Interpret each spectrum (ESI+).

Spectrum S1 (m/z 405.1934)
m/z: 405.1955; Int: 64 C22H29O7+ precursor
m/z: 387.1819; Int: 37 C22H27O6+ loss of H2O
m/z: 341.1771; Int: 30 C21H25O4+ loss of CH2O2 + H2O
m/z: 215.1078; Int: 61 C14H15O2+
m/z: 214.1602; Int: 76
m/z: 137.0466; Int: 100
m/z: 133.1020; Int: 32
m/z: 123.0814; Int: 27
m/z: 119.0863; Int: 28 C9H11+
m/z: 109.0656; Int: 33 C7H9O+
m/z: 107.0863; Int: 31 C8H11+
m/z: 95.0866; Int: 30 C7H11+
m/z: 93.0710; Int: 30 C7H9+
m/z: 81.0710; Int: 28 C6H9+
What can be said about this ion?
Ion C22H29O7+, likely [M+H]+ of C22H28O7; structure open. It comes off at 7.6 min.

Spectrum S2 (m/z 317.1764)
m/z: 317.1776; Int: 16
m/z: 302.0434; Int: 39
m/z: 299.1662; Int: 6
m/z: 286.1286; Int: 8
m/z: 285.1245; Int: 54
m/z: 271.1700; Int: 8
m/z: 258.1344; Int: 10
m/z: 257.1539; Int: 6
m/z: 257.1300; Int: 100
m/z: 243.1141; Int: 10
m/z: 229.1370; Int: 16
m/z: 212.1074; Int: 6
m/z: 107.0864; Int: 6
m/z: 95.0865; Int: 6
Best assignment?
Ion C19H25O4+, likely [M+H]+ of C19H24O4; structure open. Much of the strong signal is not assigned to this ion. It comes off at 7.6 min.

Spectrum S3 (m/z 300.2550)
m/z: 300.2558; Int: 8 C17H34NO3+ precursor
m/z: 186.1498; Int: 38 C10H20NO2+
m/z: 173.1371; Int: 8
m/z: 172.1341; Int: 100 C9H18NO2+
m/z: 154.1234; Int: 12 C9H16NO+
m/z: 140.1077; Int: 31 C8H14NO+
m/z: 123.0813; Int: 7
m/z: 114.1287; Int: 50 C7H16N+
m/z: 109.1021; Int: 7 C8H13+
m/z: 107.0866; Int: 7 C8H11+
m/z: 100.1131; Int: 48 C6H14N+
m/z: 97.1023; Int: 9 C7H13+
m/z: 95.0866; Int: 19 C7H11+
m/z: 81.0711; Int: 9 C6H9+
Identity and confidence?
Best ion formula, uncertain: C17H34NO3+. It comes off at 7.6 min.

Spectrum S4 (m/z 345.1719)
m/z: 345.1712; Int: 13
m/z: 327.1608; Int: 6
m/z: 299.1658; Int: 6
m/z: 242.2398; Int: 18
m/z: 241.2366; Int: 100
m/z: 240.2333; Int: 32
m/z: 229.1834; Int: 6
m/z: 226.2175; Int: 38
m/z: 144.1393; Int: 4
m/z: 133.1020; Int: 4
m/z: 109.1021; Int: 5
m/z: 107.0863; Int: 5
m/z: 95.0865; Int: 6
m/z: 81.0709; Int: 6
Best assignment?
Ion C20H25O5+, likely [M+H]+ of C20H24O5; structure open. Much of the strong signal is not assigned to this ion. It comes off at 7.7 min.

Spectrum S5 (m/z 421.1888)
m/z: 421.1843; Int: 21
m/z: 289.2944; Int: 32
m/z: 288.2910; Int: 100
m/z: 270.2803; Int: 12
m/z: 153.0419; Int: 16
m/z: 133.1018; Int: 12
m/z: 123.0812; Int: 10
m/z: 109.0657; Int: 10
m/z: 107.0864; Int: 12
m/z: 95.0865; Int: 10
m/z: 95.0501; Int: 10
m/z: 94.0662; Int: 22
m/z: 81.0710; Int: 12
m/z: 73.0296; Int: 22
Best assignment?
Best ion formula, uncertain: C22H29O8+. Much of the strong signal is not assigned to this ion. It comes off at 7.7 min.

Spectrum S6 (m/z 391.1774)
m/z: 391.1755; Int: 97 C21H27O7+ precursor
m/z: 373.1667; Int: 73 C21H25O6+ loss of H2O
m/z: 345.1715; Int: 43 C20H25O5+ loss of CH2O2
m/z: 313.1457; Int: 45 C19H21O4+ loss of C2H6O3
m/z: 285.1498; Int: 44 C18H21O3+
m/z: 159.1177; Int: 42 C12H15+
m/z: 149.0241; Int: 100 C8H5O3+
m/z: 133.1017; Int: 47
m/z: 123.0814; Int: 48
m/z: 119.0865; Int: 56 C9H11+
m/z: 109.0657; Int: 50 C7H9O+
m/z: 107.0865; Int: 49 C8H11+
m/z: 95.0866; Int: 47 C7H11+
m/z: 93.0709; Int: 45 C7H9+
Annotation?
Ion C21H27O7+, likely [M+H]+ of C21H26O7; structure open. It comes off at 7.7 min.
Structure candidates for C21H26O7 [M+H]+, most likely first: CC1C(C)C23C(OC(=O)C2C)OC24C(=O)OC1C32C(C)C1OC(=O)C(C)C14C 8%; COC1C(=O)C=C(C)C2CC3OC(=O)CC4C(C)C(=O)C5(O)OCC34C5C21C 4%; something else 88%

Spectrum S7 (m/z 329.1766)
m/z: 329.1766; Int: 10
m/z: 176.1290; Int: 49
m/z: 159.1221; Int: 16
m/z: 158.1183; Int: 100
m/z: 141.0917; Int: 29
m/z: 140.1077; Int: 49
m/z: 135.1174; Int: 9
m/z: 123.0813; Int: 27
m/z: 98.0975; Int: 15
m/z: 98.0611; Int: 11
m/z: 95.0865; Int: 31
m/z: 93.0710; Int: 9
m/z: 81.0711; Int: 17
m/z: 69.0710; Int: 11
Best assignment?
Best ion formula, uncertain: C20H25O4+. Much of the strong signal is not assigned to this ion. It comes off at 7.7 min.

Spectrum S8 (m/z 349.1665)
m/z: 349.1663; Int: 100 C19H25O6+ precursor
m/z: 331.1927; Int: 39
m/z: 331.1558; Int: 59 C19H23O5+ loss of H2O
m/z: 303.1604; Int: 53 C18H23O4+ loss of CH2O2
m/z: 289.1455; Int: 39 C17H21O4+ loss of C2H4O2
m/z: 285.1503; Int: 40 C18H21O3+ loss of CH2O2 + H2O
m/z: 257.1278; Int: 47
m/z: 243.1383; Int: 45 C16H19O2+
m/z: 229.1229; Int: 41 C15H17O2+
m/z: 133.1020; Int: 39
m/z: 119.0865; Int: 43 C9H11+
m/z: 107.0864; Int: 48 C8H11+
m/z: 95.0866; Int: 47 C7H11+
m/z: 81.0710; Int: 45 C6H9+
Annotation?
Ion C19H25O6+, likely [M+H]+ of C19H24O6; structure open. It comes off at 7.7 min.

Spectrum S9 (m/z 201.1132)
m/z: 173.0971; Int: 13
m/z: 171.1047; Int: 25
m/z: 170.0973; Int: 19
m/z: 159.1175; Int: 8
m/z: 159.0814; Int: 9
m/z: 152.0797; Int: 8
m/z: 151.0761; Int: 81 C9H11O2+ loss of CH6O2
m/z: 145.1021; Int: 11
m/z: 141.0915; Int: 7 C8H13O2+ loss of C2H4O2
m/z: 123.0813; Int: 100
m/z: 105.0709; Int: 21 C8H9+ loss of C2H8O4
m/z: 95.0866; Int: 26 C7H11+
m/z: 81.0710; Int: 18 C6H9+
m/z: 79.0553; Int: 7 C6H7+
Best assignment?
Ion C10H17O4+, likely [M+H]+ of C10H16O4; structure open. It comes off at 7.7 min.
Structure candidates for C10H16O4 [M+H]+, most likely first: COC(=O)C1C(CC=O)CC(O)C1C 13%; COC(=O)C1CC2CCC1C(O)C2O 5%; 2-(4-methoxycarbonylcyclohexyl)acetic acid, COC(=O)C1CCC(CC(=O)O)CC1 4%; methyl 5-(5-oxooxolan-2-yl)pentanoate, COC(=O)CCCCC1CCC(=O)O1 3%; something else 75%

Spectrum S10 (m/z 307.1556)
m/z: 307.1552; Int: 100 C17H23O5+ precursor
m/z: 275.2018; Int: 97
m/z: 159.1177; Int: 55 C12H15+
m/z: 151.1124; Int: 66 C10H15O+
m/z: 149.0969; Int: 79 C10H13O+
m/z: 133.1020; Int: 55
m/z: 125.0970; Int: 57 C8H13O+
m/z: 119.0864; Int: 63 C9H11+
m/z: 109.1021; Int: 56 C8H13+
m/z: 107.0865; Int: 91 C8H11+
m/z: 95.0866; Int: 64 C7H11+
m/z: 95.0502; Int: 72 C6H7O+
m/z: 81.0710; Int: 66 C6H9+
m/z: 71.0867; Int: 54 C5H11+
What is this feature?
Ion C17H23O5+, likely [M+H]+ of C17H22O5; structure open. It comes off at 7.7 min.

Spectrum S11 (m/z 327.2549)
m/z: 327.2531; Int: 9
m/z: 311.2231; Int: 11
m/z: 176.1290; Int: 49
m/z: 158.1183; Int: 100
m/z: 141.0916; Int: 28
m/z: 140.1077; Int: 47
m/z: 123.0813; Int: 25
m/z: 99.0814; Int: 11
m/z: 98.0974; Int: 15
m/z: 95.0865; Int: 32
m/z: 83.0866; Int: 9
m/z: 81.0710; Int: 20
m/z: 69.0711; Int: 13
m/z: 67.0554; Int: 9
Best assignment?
Ion formula C19H35O4+; adduct and structure open. Much of the strong signal is not assigned to this ion. It comes off at 7.8 min.

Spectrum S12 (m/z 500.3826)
m/z: 233.1754; Int: 5 C12H25O4+
m/z: 175.1339; Int: 13 C9H19O3+
m/z: 133.1019; Int: 4
m/z: 123.0813; Int: 4
m/z: 119.0864; Int: 4
m/z: 117.0919; Int: 30 C6H13O2+
m/z: 109.1021; Int: 4
m/z: 109.0656; Int: 5 C7H9O+
m/z: 107.0865; Int: 4 C8H11+
m/z: 95.0866; Int: 4
m/z: 81.0710; Int: 5 C6H9+
m/z: 69.0711; Int: 4 C5H9+
m/z: 59.0504; Int: 100 C3H7O+
m/z: 57.0347; Int: 7 C3H5O+
Best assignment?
Tentatively PPG (8), CC(O)COC(C)COC(C)COC(C)COC(C)COC(C)COC(C)COC(C)CO (C24H50O9, [M+NH4]+). It comes off at 7.8 min.
Structure candidates for C24H50O9 [M+NH4]+, most likely first: PPG (8), CC(O)COC(C)COC(C)COC(C)COC(C)COC(C)COC(C)COC(C)CO 56%; CC(O)COC(C)COC(C)COC(C)COCC(C)OCC(C)OCC(C)OCC(C)O 8%; something else 36%

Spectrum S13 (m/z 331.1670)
m/z: 313.1479; Int: 7
m/z: 304.1749; Int: 7
m/z: 303.1715; Int: 51 C17H23N2O3+ loss of CO
m/z: 299.1403; Int: 17 C17H19N2O3+ loss of CH4O
m/z: 285.1499; Int: 7
m/z: 271.1458; Int: 29 C16H19N2O2+ loss of C2H4O2
m/z: 263.1285; Int: 6 C15H19O4+ loss of C3H4N2
m/z: 257.1300; Int: 30 C15H17N2O2+ loss of C3H6O2
m/z: 255.1515; Int: 6 C16H19N2O+ loss of C2H4O3
m/z: 230.1393; Int: 9
m/z: 229.1348; Int: 100 C14H17N2O+
m/z: 166.0871; Int: 6 C9H12NO2+
m/z: 95.0865; Int: 7 C7H11+
m/z: 81.0710; Int: 6 C6H9+
Best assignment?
Ion C18H23N2O4+, likely [M+H]+ of C18H22N2O4; structure open. It comes off at 7.8 min.
Structure candidates for C18H22N2O4 [M+H]+, most likely first: CCC1=C(C)C(=O)NC1=Cc1[nH]c(C=O)c(CCC(=O)OC)c1C 21%; CCC1=C(C)C(=Cc2[nH]c(C=O)c(CCC(=O)OC)c2C)NC1=O 11%; something else 68%

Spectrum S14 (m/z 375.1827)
m/z: 375.1841; Int: 57 C21H27O6+ precursor
m/z: 357.1717; Int: 22 C21H25O5+ loss of H2O
m/z: 329.1768; Int: 21 C20H25O4+ loss of CH2O2
m/z: 315.1606; Int: 21 C19H23O4+ loss of C2H4O2
m/z: 173.1181; Int: 29 C9H17O3+
m/z: 121.1022; Int: 24
m/z: 119.0864; Int: 26 C9H11+
m/z: 109.1021; Int: 25 C8H13+
m/z: 109.0657; Int: 25 C7H9O+
m/z: 107.0865; Int: 28 C8H11+
m/z: 95.0866; Int: 24 C7H11+
m/z: 93.0710; Int: 22 C7H9+
m/z: 81.0710; Int: 22 C6H9+
m/z: 60.0456; Int: 100
Best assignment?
Ion C21H27O6+, likely [M+H]+ of C21H26O6; structure open. It comes off at 7.9 min.

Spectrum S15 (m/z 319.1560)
m/z: 319.1555; Int: 97 C18H23O5+ precursor
m/z: 301.1813; Int: 29
m/z: 301.1450; Int: 53 C18H21O4+ loss of H2O
m/z: 277.1444; Int: 27 C16H21O4+ loss of C2H2O
m/z: 273.1500; Int: 42 C17H21O3+ loss of CH2O2
m/z: 259.1130; Int: 28
m/z: 258.1131; Int: 100
m/z: 255.1395; Int: 28 C17H19O2+ loss of CH2O2 + H2O
m/z: 213.1285; Int: 30 C15H17O+
m/z: 171.1177; Int: 32 C13H15+
m/z: 145.1019; Int: 31 C11H13+
m/z: 119.0866; Int: 27 C9H11+
m/z: 107.0864; Int: 27 C8H11+
m/z: 91.0552; Int: 47 C7H7+
Best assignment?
Ion C18H23O5+, likely [M+H]+ of C18H22O5; structure open. It comes off at 7.9 min.

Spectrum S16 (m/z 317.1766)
m/z: 317.1776; Int: 41 C19H25O4+ precursor
m/z: 302.0434; Int: 14
m/z: 299.1661; Int: 21 C19H23O3+ loss of H2O
m/z: 299.1301; Int: 13
m/z: 286.1079; Int: 25
m/z: 285.1240; Int: 14
m/z: 271.1697; Int: 19 C18H23O2+ loss of CH2O2
m/z: 271.1351; Int: 14 C17H19O3+ loss of C2H6O
m/z: 258.1135; Int: 100
m/z: 257.1286; Int: 38
m/z: 243.1386; Int: 13 C16H19O2+ loss of C3H6O2
m/z: 157.1020; Int: 13 C12H13+
m/z: 145.1018; Int: 14 C11H13+
m/z: 107.0865; Int: 15 C8H11+
Which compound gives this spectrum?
Best ion formula, uncertain: C19H25O4+. It comes off at 7.9 min.

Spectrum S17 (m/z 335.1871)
m/z: 335.1884; Int: 100 C19H27O5+ precursor
m/z: 318.1365; Int: 67
m/z: 317.1774; Int: 63 C19H25O4+ loss of H2O
m/z: 317.1406; Int: 51
m/z: 289.1469; Int: 41 C17H21O4+ loss of C2H6O
m/z: 286.1096; Int: 40
m/z: 258.1136; Int: 91
m/z: 229.1224; Int: 42 C15H17O2+
m/z: 145.1017; Int: 40 C11H13+
m/z: 123.0814; Int: 40
m/z: 121.1021; Int: 43
m/z: 119.0864; Int: 47 C9H11+
m/z: 107.0866; Int: 43 C8H11+
m/z: 95.0864; Int: 40 C7H11+
What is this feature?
Ion formula C19H27O5+; adduct and structure open. It comes off at 7.9 min.

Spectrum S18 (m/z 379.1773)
m/z: 379.1766; Int: 100 C20H27O7+ precursor
m/z: 361.1651; Int: 77 C20H25O6+ loss of H2O
m/z: 301.1455; Int: 57 C18H21O4+ loss of C2H6O3
m/z: 229.1451; Int: 60 C12H21O4+
m/z: 135.0813; Int: 60
m/z: 133.1020; Int: 63
m/z: 123.0810; Int: 69
m/z: 121.1020; Int: 66
m/z: 109.0656; Int: 68 C7H9O+
m/z: 107.0865; Int: 73 C8H11+
m/z: 97.0659; Int: 60 C6H9O+
m/z: 95.0866; Int: 68 C7H11+
m/z: 93.0709; Int: 61 C7H9+
m/z: 81.0711; Int: 59 C6H9+
Identity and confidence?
Ion C20H27O7+, likely [M+H]+ of C20H26O7; structure open. It comes off at 8.0 min.
Structure candidates for C20H26O7 [M+H]+, most likely first: Chaparrinone, CC1=CC(=O)C(O)C2(C)C1CC1OC(=O)CC3C(C)C(O)C4(O)OCC13C42 19%; COC1=C(CO)C2CC(=O)OC3CC4CCC(O)C(=O)C4(C)C(C1=O)C32C 4%; COC1=C(C)C2(O)CC(=O)OC3CC4CCC(O)C(=O)C4(C)C(C1=O)C32C 3%; something else 74%

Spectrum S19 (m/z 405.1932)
m/z: 405.1953; Int: 55 C22H29O7+ precursor
m/z: 341.1767; Int: 29 C21H25O4+ loss of CH2O2 + H2O
m/z: 137.0465; Int: 100
m/z: 136.0626; Int: 27
m/z: 133.1018; Int: 26
m/z: 123.0811; Int: 30
m/z: 121.1021; Int: 30
m/z: 119.0863; Int: 30 C9H11+
m/z: 109.0659; Int: 36 C7H9O+
m/z: 107.0864; Int: 28 C8H11+
m/z: 95.0865; Int: 43 C7H11+
m/z: 93.0708; Int: 32 C7H9+
m/z: 81.0710; Int: 38 C6H9+
m/z: 69.0710; Int: 28 C5H9+
What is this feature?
Ion C22H29O7+, likely [M+H]+ of C22H28O7; structure open. It comes off at 8.0 min.

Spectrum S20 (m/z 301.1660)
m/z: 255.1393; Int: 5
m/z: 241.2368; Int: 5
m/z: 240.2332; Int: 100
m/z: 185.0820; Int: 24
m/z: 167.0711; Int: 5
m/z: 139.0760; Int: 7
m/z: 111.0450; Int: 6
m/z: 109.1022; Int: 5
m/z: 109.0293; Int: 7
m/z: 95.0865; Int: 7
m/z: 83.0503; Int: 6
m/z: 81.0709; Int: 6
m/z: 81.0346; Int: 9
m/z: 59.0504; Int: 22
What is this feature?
Best ion formula, uncertain: C15H25O6+. Much of the strong signal is not assigned to this ion. It comes off at 8.0 min.

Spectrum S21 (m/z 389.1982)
m/z: 389.1999; Int: 100 C22H29O6+ precursor
m/z: 371.1881; Int: 45 C22H27O5+ loss of H2O
m/z: 343.1934; Int: 36 C21H27O4+ loss of CH2O2
m/z: 145.1017; Int: 42 C11H13+
m/z: 133.1019; Int: 42
m/z: 119.0863; Int: 47 C9H11+
m/z: 109.1020; Int: 45 C8H13+
m/z: 109.0657; Int: 43 C7H9O+
m/z: 107.0865; Int: 41 C8H11+
m/z: 99.0451; Int: 43 C5H7O2+
m/z: 95.0865; Int: 60 C7H11+
m/z: 93.0710; Int: 50 C7H9+
m/z: 81.0710; Int: 51 C6H9+
m/z: 69.0711; Int: 40 C5H9+
Annotation?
Ion C22H29O6+, likely [M+H]+ of C22H28O6; structure open. It comes off at 8.1 min.

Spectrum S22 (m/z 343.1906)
m/z: 343.1898; Int: 20 C14H32O7P+ precursor
m/z: 249.1859; Int: 23
m/z: 243.1004; Int: 41 C8H20O6P+
m/z: 240.2334; Int: 79
m/z: 143.0112; Int: 40 C2H8O5P+
m/z: 121.1019; Int: 18
m/z: 101.0971; Int: 33 C6H13O+
m/z: 99.0814; Int: 20 C6H11O+
m/z: 98.9851; Int: 53 H4O4P+
m/z: 95.0866; Int: 29 C7H11+
m/z: 83.0867; Int: 40 C6H11+
m/z: 81.0711; Int: 24 C6H9+
m/z: 57.0711; Int: 100 C4H9+
m/z: 55.0554; Int: 39 C4H7+
Which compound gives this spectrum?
Best ion formula, uncertain: C14H32O7P+. It comes off at 8.1 min.
Structure candidates for C14H31O7P [M+H]+, most likely first: bis(2-butoxyethyl) 2-hydroxyethyl phosphate, CCCCOCCOP(=O)(OCCO)OCCOCCCC 27%; something else 73%

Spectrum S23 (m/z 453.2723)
m/z: 167.0711; Int: 70 C9H11O3+
m/z: 143.0710; Int: 57 C7H11O3+
m/z: 139.0760; Int: 36 C8H11O2+
m/z: 113.0608; Int: 33 C6H9O2+
m/z: 109.0295; Int: 23 C6H5O2+
m/z: 101.0607; Int: 88 C5H9O2+
m/z: 93.0708; Int: 22 C7H9+
m/z: 87.0452; Int: 34 C4H7O2+
m/z: 85.0295; Int: 24 C4H5O2+
m/z: 83.0502; Int: 28 C5H7O+
m/z: 81.0346; Int: 56 C5H5O+
m/z: 69.0346; Int: 23 C4H5O+
m/z: 59.0504; Int: 100 C3H7O+
m/z: 57.0347; Int: 24 C3H5O+
Best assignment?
Ion C21H41O10+, likely [M+H]+ of C21H40O10; structure open. It comes off at 8.1 min.

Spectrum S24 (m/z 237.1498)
m/z: 237.1487; Int: 81 C14H21O3+ precursor
m/z: 219.1387; Int: 33 C14H19O2+ loss of H2O
m/z: 205.0868; Int: 70
m/z: 177.1278; Int: 25 C12H17O+ loss of C2H4O2
m/z: 177.0919; Int: 100 C11H13O2+ loss of C3H8O
m/z: 163.0761; Int: 23 C10H11O2+ loss of C4H10O
m/z: 159.1177; Int: 25 C12H15+ loss of C2H6O3
m/z: 149.0969; Int: 27 C10H13O+ loss of C4H8O2
m/z: 135.0811; Int: 23
m/z: 131.0864; Int: 23 C10H11+
m/z: 121.1021; Int: 25
m/z: 107.0865; Int: 27 C8H11+
m/z: 95.0866; Int: 23 C7H11+
m/z: 81.0711; Int: 23 C6H9+
What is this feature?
Ion C14H21O3+, likely [M+H]+ of C14H20O3; structure open. It comes off at 8.1 min.
Structure candidates for C14H20O3 [M+H]+, most likely first: CC(=O)C=C(C)C12OOC(C=C1C)CC2(C)C 17%; foedanolide, CCCCC1C(=O)C(C)=C(C)C12CCC(=O)O2 4%; something else 79%

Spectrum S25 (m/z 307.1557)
m/z: 307.1557; Int: 100 C17H23O5+ precursor
m/z: 289.1815; Int: 56
m/z: 289.1453; Int: 42 C17H21O4+ loss of H2O
m/z: 247.1337; Int: 48 C15H19O3+ loss of C2H4O2
m/z: 224.1191; Int: 99
m/z: 201.1286; Int: 41 C14H17O+
m/z: 187.1126; Int: 46 C13H15O+
m/z: 123.0813; Int: 51
m/z: 119.0864; Int: 47 C9H11+
m/z: 109.1020; Int: 46 C8H13+
m/z: 109.0658; Int: 40 C7H9O+
m/z: 107.0865; Int: 47 C8H11+
m/z: 95.0866; Int: 51 C7H11+
m/z: 81.0710; Int: 51 C6H9+
Annotation?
Ion C17H23O5+, likely [M+H]+ of C17H22O5; structure open. It comes off at 8.1 min.

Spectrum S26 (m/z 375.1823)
m/z: 375.1815; Int: 62 C21H27O6+ precursor
m/z: 357.1711; Int: 33 C21H25O5+ loss of H2O
m/z: 311.1651; Int: 22 C20H23O3+ loss of CH2O2 + H2O
m/z: 297.1504; Int: 21 C19H21O3+ loss of C2H6O3
m/z: 140.0383; Int: 100
m/z: 133.1019; Int: 21
m/z: 109.1021; Int: 24 C8H13+
m/z: 109.0658; Int: 21 C7H9O+
m/z: 107.0864; Int: 32 C8H11+
m/z: 95.0865; Int: 23 C7H11+
m/z: 93.0710; Int: 23 C7H9+
m/z: 81.0710; Int: 29 C6H9+
m/z: 69.0710; Int: 21 C5H9+
m/z: 60.0456; Int: 29
Identity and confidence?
Ion C21H27O6+, likely [M+H]+ of C21H26O6; structure open. It comes off at 8.2 min.

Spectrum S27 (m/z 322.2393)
m/z: 322.2391; Int: 100 C19H32NO3+ precursor
m/z: 305.1762; Int: 2
m/z: 291.2182; Int: 3
m/z: 290.2127; Int: 16 C18H28NO2+ loss of CH4O
m/z: 161.0969; Int: 2 C11H13O+
m/z: 133.1021; Int: 2
m/z: 123.0814; Int: 2
m/z: 119.0864; Int: 2 C9H11+
m/z: 109.1021; Int: 2 C8H13+
m/z: 109.0657; Int: 3 C7H9O+
m/z: 107.0863; Int: 3 C8H11+
m/z: 95.0867; Int: 3 C7H11+
m/z: 93.0710; Int: 3 C7H9+
m/z: 81.0710; Int: 3 C6H9+
What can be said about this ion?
Ion C19H32NO3+, likely [M+H]+ of C19H31NO3; structure open. It comes off at 8.2 min.

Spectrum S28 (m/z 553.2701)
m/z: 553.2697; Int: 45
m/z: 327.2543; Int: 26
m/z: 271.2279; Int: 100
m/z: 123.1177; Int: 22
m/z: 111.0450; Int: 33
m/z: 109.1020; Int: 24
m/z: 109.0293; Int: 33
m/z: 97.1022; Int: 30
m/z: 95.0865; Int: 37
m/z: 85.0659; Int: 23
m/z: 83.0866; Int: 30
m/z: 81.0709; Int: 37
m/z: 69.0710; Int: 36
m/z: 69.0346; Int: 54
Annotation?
Fragments with one fitting formula: 123.1177 C9H15+, 111.0450 C6H7O2+, 109.1020 C8H13+, 109.0293 C6H5O2+, 97.1022 C7H13+, 95.0865 C7H11+, 85.0659 C5H9O+, 83.0866 C6H11+, 81.0709 C6H9+, 69.0710 C5H9+, 69.0346 C4H5O+. Ranked ion formulas (unconfirmed): C28H41O11+ (score 0.10, explains 100%). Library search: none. It comes off at 8.2 min.

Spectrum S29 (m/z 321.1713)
m/z: 321.1710; Int: 100 C18H25O5+ precursor
m/z: 303.1606; Int: 57 C18H23O4+ loss of H2O
m/z: 290.2126; Int: 74
m/z: 275.1656; Int: 34 C17H23O3+ loss of CH2O2
m/z: 261.1498; Int: 28 C16H21O3+ loss of C2H4O2
m/z: 243.1393; Int: 30 C16H19O2+ loss of C2H6O3
m/z: 145.1019; Int: 30 C11H13+
m/z: 123.0813; Int: 38
m/z: 119.0862; Int: 33 C9H11+
m/z: 107.0865; Int: 33 C8H11+
m/z: 95.0866; Int: 32 C7H11+
m/z: 91.0551; Int: 36 C7H7+
m/z: 81.0710; Int: 28 C6H9+
m/z: 69.0710; Int: 29 C5H9+
Best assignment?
Ion C18H25O5+, likely [M+H]+ of C18H24O5; structure open. It comes off at 8.3 min.

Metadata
Listed for the study as a whole: Synechococcus, environmental samples
MS platform: Q Exactive
This injection: method: Pos mode, MS2
Project: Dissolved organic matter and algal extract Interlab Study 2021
